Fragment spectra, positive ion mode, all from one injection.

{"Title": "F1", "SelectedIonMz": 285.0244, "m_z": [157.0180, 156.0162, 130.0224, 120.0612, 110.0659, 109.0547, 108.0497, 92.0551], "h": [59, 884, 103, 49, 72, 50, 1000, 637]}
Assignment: [M+H]+ of C10H9ClN4O2S, probably Sulfachloropyridazine, Nc1ccc(S(=O)(=O)Nc2ccc(Cl)nn2)cc1. Much of the strong signal is not assigned to this ion. RT 204 s.

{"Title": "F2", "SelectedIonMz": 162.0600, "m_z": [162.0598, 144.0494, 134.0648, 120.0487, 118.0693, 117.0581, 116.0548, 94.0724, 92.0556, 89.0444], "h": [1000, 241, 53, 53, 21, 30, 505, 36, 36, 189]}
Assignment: Likely formula C6H11NO2S ([M+H]+, ion C6H12NO2S+). RT 204 s.
Annotated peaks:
- 162.0598 C6H12NO2S+ (precursor)
- 144.0494 C6H10NOS+
- 134.0648 C5H12NOS+
- 120.0487 C4H10NOS+
- 118.0693 C5H12NS+
- 116.0548 C5H10NS+

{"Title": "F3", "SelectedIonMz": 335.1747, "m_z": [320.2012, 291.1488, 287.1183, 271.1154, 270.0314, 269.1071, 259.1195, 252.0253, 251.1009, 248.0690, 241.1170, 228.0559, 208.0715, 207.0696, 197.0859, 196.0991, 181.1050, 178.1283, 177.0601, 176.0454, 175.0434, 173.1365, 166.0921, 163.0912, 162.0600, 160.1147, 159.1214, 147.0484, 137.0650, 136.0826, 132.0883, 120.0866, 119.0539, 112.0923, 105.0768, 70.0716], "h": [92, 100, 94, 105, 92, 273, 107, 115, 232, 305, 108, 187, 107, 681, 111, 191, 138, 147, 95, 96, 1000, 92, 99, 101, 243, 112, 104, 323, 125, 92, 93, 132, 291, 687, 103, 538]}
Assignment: Best ion formula, uncertain: C16H23N4O4+. A better scan would help confirm this. RT 206 s.

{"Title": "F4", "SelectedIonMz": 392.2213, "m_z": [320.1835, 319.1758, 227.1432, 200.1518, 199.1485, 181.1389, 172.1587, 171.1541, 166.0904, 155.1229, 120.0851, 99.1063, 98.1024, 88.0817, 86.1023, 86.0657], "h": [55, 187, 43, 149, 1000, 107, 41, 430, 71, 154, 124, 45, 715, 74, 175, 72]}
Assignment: Best ion formula, uncertain: C20H30N3O5+. A better scan would help confirm this. Much of the strong signal is not assigned to this ion. RT 206 s.

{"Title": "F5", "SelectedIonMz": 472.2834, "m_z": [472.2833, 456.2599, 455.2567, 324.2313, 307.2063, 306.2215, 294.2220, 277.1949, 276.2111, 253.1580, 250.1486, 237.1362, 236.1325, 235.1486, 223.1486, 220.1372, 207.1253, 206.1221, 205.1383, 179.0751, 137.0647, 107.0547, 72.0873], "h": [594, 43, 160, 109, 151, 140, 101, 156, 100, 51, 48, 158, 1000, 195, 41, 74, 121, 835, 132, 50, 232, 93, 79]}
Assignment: Best ion formula, uncertain: C26H38N3O5+. RT 207 s.
Annotated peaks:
- 472.2833 C26H38N3O5+ (precursor)
- 455.2567 C26H35N2O5+
- 235.1486 C18H19+
- 223.1486 C17H19+
Structure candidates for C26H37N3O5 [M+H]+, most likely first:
- COc1cc(CCC(=O)NCCCN(CCCCN)C(=O)CCc2ccc(O)cc2)ccc1O (in silico) 0.07
- COc1cc(CCC(=O)NCCCCNCCCNC(=O)CCc2ccc(O)cc2)ccc1O (in silico) 0.03
- other 0.90

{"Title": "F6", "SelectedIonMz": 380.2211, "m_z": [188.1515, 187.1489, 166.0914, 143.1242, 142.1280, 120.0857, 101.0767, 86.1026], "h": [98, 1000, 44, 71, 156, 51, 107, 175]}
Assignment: Likely formula C19H29N3O5 ([M+H]+, ion C19H30N3O5+). Class: Polypeptides. RT 207 s.
Annotated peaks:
- 187.1489 C14H19+
Structure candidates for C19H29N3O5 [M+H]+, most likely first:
- Thr-Leu-Phe, CC(C)CC(NC(=O)C(N)C(C)O)C(=O)NC(Cc1ccccc1)C(=O)O 0.12
- Thr-Ile-Phe, CCC(C)C(NC(=O)C(N)C(C)O)C(=O)NC(Cc1ccccc1)C(=O)O 0.11
- other 0.77

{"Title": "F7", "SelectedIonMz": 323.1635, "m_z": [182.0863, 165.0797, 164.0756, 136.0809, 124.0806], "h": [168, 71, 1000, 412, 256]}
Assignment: Composition C16H23N2O5+; not identified further. A better scan would help confirm this. Much of the strong signal is not assigned to this ion. RT 208 s.

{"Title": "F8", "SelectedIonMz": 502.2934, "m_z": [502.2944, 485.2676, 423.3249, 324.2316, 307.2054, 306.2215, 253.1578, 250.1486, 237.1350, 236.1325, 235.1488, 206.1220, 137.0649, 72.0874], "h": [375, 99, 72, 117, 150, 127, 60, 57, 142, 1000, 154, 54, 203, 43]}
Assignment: Best ion formula, uncertain: C27H40N3O6+. RT 212 s.
Annotated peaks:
- 502.2944 C27H40N3O6+ (precursor)
- 485.2676 C27H37N2O6+
- 253.1578 C13H21N2O3+
- 235.1488 C18H19+
Structure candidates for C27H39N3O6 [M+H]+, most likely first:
- COc1cc(CCC(=O)NCCCN(CCCCN)C(=O)CCc2ccc(O)c(OC)c2)ccc1O (in silico) 0.09
- COc1cc(CCC(=O)NCCCCNCCCNC(=O)CCc2ccc(O)c(OC)c2)ccc1O (in silico) 0.04
- other 0.87

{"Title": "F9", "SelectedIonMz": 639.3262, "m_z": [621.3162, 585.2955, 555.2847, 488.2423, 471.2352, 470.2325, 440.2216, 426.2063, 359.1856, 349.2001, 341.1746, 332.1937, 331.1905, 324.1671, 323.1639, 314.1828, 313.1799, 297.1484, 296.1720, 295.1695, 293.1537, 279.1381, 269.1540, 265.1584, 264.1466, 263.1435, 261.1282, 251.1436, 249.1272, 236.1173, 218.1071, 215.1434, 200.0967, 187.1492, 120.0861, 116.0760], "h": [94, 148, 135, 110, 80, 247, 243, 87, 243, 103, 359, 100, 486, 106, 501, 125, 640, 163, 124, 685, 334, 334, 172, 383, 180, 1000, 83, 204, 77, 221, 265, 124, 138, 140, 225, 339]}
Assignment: Best ion formula, uncertain: C30H47N4O11+. RT 214 s.
Annotated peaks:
- 621.3162 C30H45N4O10+
- 585.2955 C30H41N4O8+
- 488.2423 C25H34N3O7+
- 269.1540 C18H21O2+
- 263.1435 C19H19O+
- 261.1282 C19H17O+
- 251.1436 C18H19O+
- 215.1434 C15H19O+
- 187.1492 C14H19+
Structure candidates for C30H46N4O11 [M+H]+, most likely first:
- CC(C)CC(NC(=O)C(NCC(=O)C(O)C(O)C(O)CO)C(C)O)C(=O)NC(Cc1ccccc1)C(=O)N1CCCC1C(=O)O (in silico) 0.14
- other 0.86

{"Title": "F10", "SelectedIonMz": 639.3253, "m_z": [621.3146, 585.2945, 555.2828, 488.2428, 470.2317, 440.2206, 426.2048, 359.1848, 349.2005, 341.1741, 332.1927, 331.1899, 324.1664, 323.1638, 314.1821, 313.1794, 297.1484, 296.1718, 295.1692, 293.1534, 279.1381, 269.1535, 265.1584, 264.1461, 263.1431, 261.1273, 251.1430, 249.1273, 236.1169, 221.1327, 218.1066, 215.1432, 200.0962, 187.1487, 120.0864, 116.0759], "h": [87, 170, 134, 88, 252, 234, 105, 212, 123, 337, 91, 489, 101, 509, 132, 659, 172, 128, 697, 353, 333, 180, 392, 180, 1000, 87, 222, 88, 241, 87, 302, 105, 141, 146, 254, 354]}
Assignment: Best ion formula, uncertain: C30H47N4O11+. RT 215 s.
Annotated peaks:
- 621.3146 C30H45N4O10+
- 585.2945 C30H41N4O8+
- 488.2428 C25H34N3O7+
- 221.1327 C17H17+
- 215.1432 C15H19O+
- 187.1487 C14H19+
Structure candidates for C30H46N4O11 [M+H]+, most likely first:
- CC(C)CC(NC(=O)C(NCC(=O)C(O)C(O)C(O)CO)C(C)O)C(=O)NC(Cc1ccccc1)C(=O)N1CCCC1C(=O)O (in silico) 0.14
- other 0.86

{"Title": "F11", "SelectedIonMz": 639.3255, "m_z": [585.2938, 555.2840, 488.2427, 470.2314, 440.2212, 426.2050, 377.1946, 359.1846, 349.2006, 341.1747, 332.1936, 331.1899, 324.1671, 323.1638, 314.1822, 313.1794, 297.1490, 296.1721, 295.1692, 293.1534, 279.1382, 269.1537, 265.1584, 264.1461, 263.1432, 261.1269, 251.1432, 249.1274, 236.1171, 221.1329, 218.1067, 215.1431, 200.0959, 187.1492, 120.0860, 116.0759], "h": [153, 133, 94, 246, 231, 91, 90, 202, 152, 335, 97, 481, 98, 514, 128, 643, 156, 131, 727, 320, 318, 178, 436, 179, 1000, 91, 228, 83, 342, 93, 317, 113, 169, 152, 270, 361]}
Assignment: Best ion formula, uncertain: C30H47N4O11+. RT 217 s.
Annotated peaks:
- 585.2938 C30H41N4O8+
- 488.2427 C25H34N3O7+
- 221.1329 C17H17+
- 187.1492 C14H19+
Structure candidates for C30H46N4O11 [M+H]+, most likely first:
- CC(C)CC(NC(=O)C(NCC(=O)C(O)C(O)C(O)CO)C(C)O)C(=O)NC(Cc1ccccc1)C(=O)N1CCCC1C(=O)O (in silico) 0.14
- other 0.86

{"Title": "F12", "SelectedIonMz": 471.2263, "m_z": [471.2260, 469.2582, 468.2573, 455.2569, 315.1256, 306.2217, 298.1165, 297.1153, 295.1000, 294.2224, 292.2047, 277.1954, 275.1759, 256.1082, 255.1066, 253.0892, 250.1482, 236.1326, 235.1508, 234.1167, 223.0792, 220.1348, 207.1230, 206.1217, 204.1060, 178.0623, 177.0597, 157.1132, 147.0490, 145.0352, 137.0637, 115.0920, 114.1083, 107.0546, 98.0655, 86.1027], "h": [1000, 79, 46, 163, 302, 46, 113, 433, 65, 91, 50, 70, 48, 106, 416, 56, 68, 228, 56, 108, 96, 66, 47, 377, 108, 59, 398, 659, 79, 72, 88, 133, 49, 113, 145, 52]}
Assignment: Likely formula C24H30N4O6 ([M+H]+, ion C24H31N4O6+). A better scan would help confirm this. RT 217 s.
Annotated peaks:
- 471.2260 C24H31N4O6+ (precursor)
- 315.1256 C18H19O5+
- 297.1153 C18H17O4+
- 295.1000 C18H15O4+
- 294.2224 C21H28N+
- 292.2047 C16H26N3O2+
- 277.1954 C21H25+
- 275.1759 C16H23N2O2+
- 253.0892 C16H13O3+
- 235.1508 C18H19+
- 220.1348 C13H18NO2+
Structure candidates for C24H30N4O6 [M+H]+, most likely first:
- Cc1oc2c(C)c3oc(=O)c(CCC(=O)NC(CCCNC(=N)N)C(=O)O)c(C)c3cc2c1C (in silico) 0.17
- other 0.83

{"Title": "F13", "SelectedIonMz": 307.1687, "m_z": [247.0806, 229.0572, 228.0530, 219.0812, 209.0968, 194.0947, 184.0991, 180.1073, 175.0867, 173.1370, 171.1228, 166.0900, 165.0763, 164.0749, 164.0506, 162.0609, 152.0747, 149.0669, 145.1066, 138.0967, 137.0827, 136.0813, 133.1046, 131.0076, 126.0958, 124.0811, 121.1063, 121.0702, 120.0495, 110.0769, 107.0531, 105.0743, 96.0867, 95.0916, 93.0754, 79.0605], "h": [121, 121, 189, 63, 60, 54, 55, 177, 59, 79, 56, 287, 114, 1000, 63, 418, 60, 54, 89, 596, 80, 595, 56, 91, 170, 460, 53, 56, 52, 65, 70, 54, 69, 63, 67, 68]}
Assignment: Best ion formula, uncertain: C16H23N2O4+. A better scan would help confirm this. Much of the strong signal is not assigned to this ion. RT 223 s.

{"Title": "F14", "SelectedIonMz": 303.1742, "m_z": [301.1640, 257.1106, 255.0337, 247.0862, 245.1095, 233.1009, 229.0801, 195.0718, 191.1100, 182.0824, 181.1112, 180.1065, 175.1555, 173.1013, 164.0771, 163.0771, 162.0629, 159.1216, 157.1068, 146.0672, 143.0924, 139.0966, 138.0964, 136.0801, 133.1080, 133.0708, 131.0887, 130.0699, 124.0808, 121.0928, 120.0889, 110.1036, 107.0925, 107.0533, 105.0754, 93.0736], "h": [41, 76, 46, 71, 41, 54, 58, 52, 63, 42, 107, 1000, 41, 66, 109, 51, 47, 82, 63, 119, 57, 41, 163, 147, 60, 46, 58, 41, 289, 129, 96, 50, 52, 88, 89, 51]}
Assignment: Best ion formula, uncertain: C17H23N2O3+. A better scan would help confirm this. Much of the strong signal is not assigned to this ion. RT 224 s.

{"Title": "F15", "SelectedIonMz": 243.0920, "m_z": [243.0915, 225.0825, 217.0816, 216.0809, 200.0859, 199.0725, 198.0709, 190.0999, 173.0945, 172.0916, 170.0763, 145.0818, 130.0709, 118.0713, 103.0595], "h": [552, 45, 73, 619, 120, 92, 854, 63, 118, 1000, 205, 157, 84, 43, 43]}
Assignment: Best ion formula, uncertain: C17H11N2+. May be an in-source fragment. Much of the strong signal is not assigned to this ion. RT 226 s.

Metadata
Organism or sample type: Mus musculus
Mass spectrometer: impact
Method: LC-MS C18 positive ESI, maXis Impact
Extract: 50% methanol
Time: day 24 post-infection
Material: feces
Treatment: Trypanosoma cruzi infection (CL+Luc)
Latitude and longitude as deposited: 32.84 N, 117.26 W
Infection phase: post
Health: Chagas disease (infected)
